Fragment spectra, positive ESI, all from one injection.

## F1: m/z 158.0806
104.0654:0.04,106.9949:0.07,107.9485:0.03,111.0520:0.03,112.0414:0.04,112.0756:0.99 (C6H10NO+ loss of CH2O2),116.0713:0.32 (C5H10NO2+ loss of C2H2O),117.0742:0.06,125.0010:0.19,128.9498:0.06,134.0454:0.03,135.9452:0.05,136.0120:0.04,140.0712:0.25 (C7H10NO2+ loss of H2O),140.9666:0.04,146.9663:0.04,158.0813:1.00 (C7H12NO3+ precursor)
What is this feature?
Likely formula C7H11NO3 ([M+H]+, ion C7H12NO3+). A better scan would help confirm this. Confidence 0.75. Elutes at 0.5 min.
Ranked candidates for C7H11NO3 [M+H]+: N-acetylproline, CC(=O)N1CCCC1C(=O)O, p=20%; not listed, p=80%

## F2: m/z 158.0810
106.9919:0.11,112.0753:1.00 (C6H10NO+ loss of CH2O2),113.0762:0.03,114.9714:0.04,116.0704:0.26 (C5H10NO2+ loss of C2H2O),125.0022:0.08,135.9511:0.03,140.0684:0.13,153.9557:0.07,158.0813:0.75 (C7H12NO3+ precursor)
Which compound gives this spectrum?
Likely formula C7H11NO3 ([M+H]+, ion C7H12NO3+). A better scan would help confirm this. Confidence 0.75. Elutes at 0.6 min.
Ranked candidates for C7H11NO3 [M+H]+: N-acetylproline, CC(=O)N1CCCC1C(=O)O, p=20%; not listed, p=80%

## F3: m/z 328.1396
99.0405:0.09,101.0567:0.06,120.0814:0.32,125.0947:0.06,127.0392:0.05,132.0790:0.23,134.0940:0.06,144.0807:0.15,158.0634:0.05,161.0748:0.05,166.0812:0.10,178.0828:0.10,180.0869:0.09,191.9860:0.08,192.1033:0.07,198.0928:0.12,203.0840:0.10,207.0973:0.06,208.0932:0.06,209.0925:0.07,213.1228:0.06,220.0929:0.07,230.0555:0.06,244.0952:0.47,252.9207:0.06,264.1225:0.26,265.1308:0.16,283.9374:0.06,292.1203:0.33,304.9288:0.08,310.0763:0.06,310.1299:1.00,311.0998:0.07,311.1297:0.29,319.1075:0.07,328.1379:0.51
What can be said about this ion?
Tentative composition C15H22NO7+. Elutes at 0.6 min.

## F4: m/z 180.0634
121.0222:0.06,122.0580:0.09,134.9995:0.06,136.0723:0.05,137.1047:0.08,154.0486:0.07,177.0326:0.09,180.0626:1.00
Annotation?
Tentative composition C7H11NNaO3+. This ion alone may not settle the call. Elutes at 0.6 min.

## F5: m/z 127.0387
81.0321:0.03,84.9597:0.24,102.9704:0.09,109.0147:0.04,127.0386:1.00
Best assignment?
The ion is C6H7O3+. A better scan would help confirm this. Elutes at 0.6 min.

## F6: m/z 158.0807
106.9934:0.16,112.0752:0.84 (C6H10NO+ loss of CH2O2),112.9964:0.04,114.9392:0.04,116.0712:0.20 (C5H10NO2+ loss of C2H2O),123.0801:0.04,125.0037:0.07,128.9472:0.04,133.9491:0.03,133.9726:0.05,135.9488:0.05,140.0702:0.21 (C7H10NO2+ loss of H2O),140.9808:0.05,152.9861:0.04,153.9561:0.07,158.0810:1.00 (C7H12NO3+ precursor)
What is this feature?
[M+H]+ of C7H11NO3, probably N-acetylproline, CC(=O)N1CCCC1C(=O)O. Likely class: Carboxylic acids and derivatives. A better scan would help confirm this. Confidence 0.77. Elutes at 0.6 min.
Ranked candidates for C7H11NO3 [M+H]+: N-acetylproline, CC(=O)N1CCCC1C(=O)O, p=77%; not listed, p=23%

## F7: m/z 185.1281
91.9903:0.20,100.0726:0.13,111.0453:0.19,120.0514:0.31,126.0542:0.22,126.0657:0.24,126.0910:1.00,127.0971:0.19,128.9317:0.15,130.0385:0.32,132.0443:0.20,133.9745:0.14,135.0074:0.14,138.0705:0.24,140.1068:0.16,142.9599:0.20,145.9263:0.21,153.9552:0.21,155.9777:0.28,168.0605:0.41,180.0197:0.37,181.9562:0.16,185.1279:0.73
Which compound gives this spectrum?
The ion is C9H17N2O2+. A better scan would help confirm this. Elutes at 0.7 min.

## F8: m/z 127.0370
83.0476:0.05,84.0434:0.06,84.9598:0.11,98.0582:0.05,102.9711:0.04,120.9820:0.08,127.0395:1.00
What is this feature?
Likely inorganic or metal-containing ion. Confidence 0.80. Elutes at 0.7 min.

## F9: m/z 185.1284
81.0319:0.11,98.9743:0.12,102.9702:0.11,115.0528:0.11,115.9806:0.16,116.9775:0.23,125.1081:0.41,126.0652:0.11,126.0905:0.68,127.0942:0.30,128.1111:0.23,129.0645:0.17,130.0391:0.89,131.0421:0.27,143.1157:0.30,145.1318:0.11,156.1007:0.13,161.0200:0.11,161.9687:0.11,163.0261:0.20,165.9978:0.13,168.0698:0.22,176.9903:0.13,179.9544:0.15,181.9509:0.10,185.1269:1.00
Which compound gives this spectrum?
Tentative composition C9H17N2O2+. Elutes at 0.7 min.

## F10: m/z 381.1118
120.0644:0.04,122.0927:0.28,123.0977:0.14,132.8522:0.04,184.9850:0.03,189.9667:0.08,202.0169:0.03,202.0509:1.00,203.0497:0.08,204.0444:0.03,220.0614:0.31 (C6H15NNaO4S+),240.8879:0.03,268.9417:0.03,283.9456:0.03,285.9777:0.03,301.1566:0.03,362.1765:0.03,372.1007:0.06
Which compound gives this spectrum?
Tentatively Cyclamate, O=S(=O)(O)NC1CCCCC1 (C6H13NO3S, [2M+Na]+). This ion alone may not settle the call. Confidence 0.66. Elutes at 0.7 min.

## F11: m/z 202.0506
119.9699:0.26,122.0935:1.00 (C6H13NNa+ loss of SO3),123.0792:0.03,123.1058:0.08,126.0258:0.04,127.0051:0.05,137.9841:0.04,140.1031:0.23,142.0555:0.06,142.0913:0.07,156.0775:0.05,156.9818:0.05,176.0116:0.06,202.0530:0.28 (C6H13NNaO3S+ precursor)
Annotation?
Tentatively Cyclamate, O=S(=O)(O)NC1CCCCC1 (C6H13NO3S, [M+Na]+). A better scan would help confirm this. Confidence 0.69. Elutes at 0.8 min.
Ranked candidates for C6H13NO3S [M+Na]+: Cyclamate, O=S(=O)(O)NC1CCCCC1, p=69%; not listed, p=31%

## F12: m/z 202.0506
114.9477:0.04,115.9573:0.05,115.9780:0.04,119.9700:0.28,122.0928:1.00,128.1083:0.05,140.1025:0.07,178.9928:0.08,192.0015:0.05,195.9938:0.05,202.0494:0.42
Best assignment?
The ion is C6H13NNaO3S+. A better scan would help confirm this. Elutes at 0.8 min.

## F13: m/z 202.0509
83.0896:0.06,103.9711:0.03,112.0882:0.03,119.9742:0.16,122.0117:0.05,122.0936:1.00 (C6H13NNa+ loss of SO3),123.0827:0.04,123.1085:0.07,134.9863:0.04,140.0894:0.04,140.1054:0.07,141.0145:0.04,173.9880:0.04,181.1593:0.05,184.0729:0.04,193.9869:0.04,202.0481:0.21
Best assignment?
[M+Na]+ of C6H13NO3S, probably Cyclamate, O=S(=O)(O)NC1CCCCC1. A better scan would help confirm this. Confidence 0.73. Elutes at 0.8 min.
Ranked candidates for C6H13NO3S [M+Na]+: Cyclamate, O=S(=O)(O)NC1CCCCC1, p=73%; not listed, p=27%

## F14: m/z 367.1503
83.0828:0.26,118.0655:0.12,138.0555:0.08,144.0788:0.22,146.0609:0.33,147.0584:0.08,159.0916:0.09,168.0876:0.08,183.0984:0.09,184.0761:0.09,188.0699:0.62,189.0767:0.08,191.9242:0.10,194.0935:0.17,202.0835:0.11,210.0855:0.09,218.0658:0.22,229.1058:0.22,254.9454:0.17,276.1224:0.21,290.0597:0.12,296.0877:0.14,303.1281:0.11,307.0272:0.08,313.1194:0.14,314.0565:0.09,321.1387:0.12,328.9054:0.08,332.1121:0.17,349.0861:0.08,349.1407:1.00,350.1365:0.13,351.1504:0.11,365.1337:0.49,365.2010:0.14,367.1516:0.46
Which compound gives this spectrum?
The ion is C17H23N2O7+. A better scan would help confirm this. Elutes at 0.8 min.

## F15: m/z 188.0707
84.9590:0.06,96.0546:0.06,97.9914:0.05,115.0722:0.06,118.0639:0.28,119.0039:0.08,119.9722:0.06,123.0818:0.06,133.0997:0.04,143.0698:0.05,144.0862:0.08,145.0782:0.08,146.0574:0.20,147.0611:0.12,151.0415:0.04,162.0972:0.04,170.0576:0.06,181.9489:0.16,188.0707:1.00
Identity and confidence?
The ion is C11H10NO2+. Elutes at 0.9 min.

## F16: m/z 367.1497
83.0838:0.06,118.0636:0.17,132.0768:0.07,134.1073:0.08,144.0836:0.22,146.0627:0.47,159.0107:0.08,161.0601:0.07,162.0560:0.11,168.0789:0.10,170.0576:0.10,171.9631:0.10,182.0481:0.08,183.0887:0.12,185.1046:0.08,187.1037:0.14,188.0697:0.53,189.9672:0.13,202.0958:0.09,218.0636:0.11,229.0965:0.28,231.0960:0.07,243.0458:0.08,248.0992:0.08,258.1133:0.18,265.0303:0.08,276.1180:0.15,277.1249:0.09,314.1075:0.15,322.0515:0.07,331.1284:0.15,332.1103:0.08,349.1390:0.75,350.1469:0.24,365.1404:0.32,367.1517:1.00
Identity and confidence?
Tentative composition C17H23N2O7+. A better scan would help confirm this. Elutes at 0.9 min.

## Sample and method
Species: Homo sapiens
MS platform: impact
Study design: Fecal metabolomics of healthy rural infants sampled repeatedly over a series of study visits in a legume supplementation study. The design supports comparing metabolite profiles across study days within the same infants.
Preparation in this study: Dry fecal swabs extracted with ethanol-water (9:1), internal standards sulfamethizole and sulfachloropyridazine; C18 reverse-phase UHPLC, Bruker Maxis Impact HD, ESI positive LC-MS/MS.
Extract: ethanol-water (9:1)
Material: feces
Method: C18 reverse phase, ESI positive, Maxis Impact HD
Time: day 6
Clinical group: healthy
Dataset: Malawi Legume Study
MassIVE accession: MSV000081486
